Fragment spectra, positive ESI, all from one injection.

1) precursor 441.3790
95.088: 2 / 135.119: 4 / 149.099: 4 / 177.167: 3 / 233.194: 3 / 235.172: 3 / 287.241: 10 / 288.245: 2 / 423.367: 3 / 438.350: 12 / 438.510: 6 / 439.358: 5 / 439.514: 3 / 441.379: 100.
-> Neutral losses: H2O to 423.367. RT = 8.9 min

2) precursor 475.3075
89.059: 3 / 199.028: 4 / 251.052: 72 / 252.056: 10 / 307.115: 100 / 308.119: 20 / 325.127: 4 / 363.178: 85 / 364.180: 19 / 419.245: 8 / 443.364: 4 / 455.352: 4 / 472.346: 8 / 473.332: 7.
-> Candidate ion formulas, none certain: C28H43O6+ 0.23. RT = 8.2 min

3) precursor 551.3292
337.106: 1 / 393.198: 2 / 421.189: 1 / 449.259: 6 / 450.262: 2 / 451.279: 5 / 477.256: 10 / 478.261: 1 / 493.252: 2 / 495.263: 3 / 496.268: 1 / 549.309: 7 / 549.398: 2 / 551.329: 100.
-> Best ion formula, uncertain: C33H44FN2O4+. This scan alone may not settle the call. RT = 8.4 min.
Chance of each structure for C33H43FN2O4 [M+H]+: 0.27 Cc1nc2c(cc(C3CCC(C)(C)CC3)n2C)c(-c2cc(F)c3c(c2C)CCCO3)c1C(OC(C)(C)C)C(=O)O; 0.73 none of these

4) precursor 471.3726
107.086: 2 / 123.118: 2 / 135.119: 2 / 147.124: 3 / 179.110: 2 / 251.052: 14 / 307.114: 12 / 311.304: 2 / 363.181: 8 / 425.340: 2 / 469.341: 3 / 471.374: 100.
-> Low-mass fragments fit 147.124 C5H15N4O+, 135.119 C10H15+, 123.118 C9H15+. RT = 8.4 min

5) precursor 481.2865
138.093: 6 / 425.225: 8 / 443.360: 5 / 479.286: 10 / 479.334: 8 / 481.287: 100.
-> Best ion formula, uncertain: C32H37N2O2+. This scan alone may not settle the call. RT = 8.2 min

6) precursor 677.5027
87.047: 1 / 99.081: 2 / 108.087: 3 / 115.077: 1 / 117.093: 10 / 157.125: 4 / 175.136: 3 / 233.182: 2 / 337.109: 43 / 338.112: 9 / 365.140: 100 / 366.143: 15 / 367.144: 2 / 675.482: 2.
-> Best ion formula, uncertain: C37H70N2NaO7+. This scan alone may not settle the call. RT = 9.0 min

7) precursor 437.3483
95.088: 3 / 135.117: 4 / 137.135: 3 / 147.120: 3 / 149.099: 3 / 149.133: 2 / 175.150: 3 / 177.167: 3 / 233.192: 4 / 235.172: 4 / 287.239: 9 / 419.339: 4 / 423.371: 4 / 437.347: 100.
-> Neutral losses: H2O to 419.339. RT = 8.9 min

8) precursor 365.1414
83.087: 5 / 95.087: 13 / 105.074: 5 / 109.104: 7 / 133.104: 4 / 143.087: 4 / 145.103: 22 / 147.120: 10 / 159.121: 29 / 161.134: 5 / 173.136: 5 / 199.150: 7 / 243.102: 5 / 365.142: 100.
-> Candidate ion formulas, none certain: C19H25O5S+ 0.45. Low-mass fragments fit 95.087 C7H11+, 83.087 C6H11+. RT = 8.7 min

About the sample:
Organism: Homo sapiens
Acquired on: maXis
Preparation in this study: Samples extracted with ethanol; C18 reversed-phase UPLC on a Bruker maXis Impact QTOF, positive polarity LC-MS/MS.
Material: skin swab
Clinical group: healthy late preterm infant
Method: C18 RP-UPLC maXis Impact positive mode
Tags: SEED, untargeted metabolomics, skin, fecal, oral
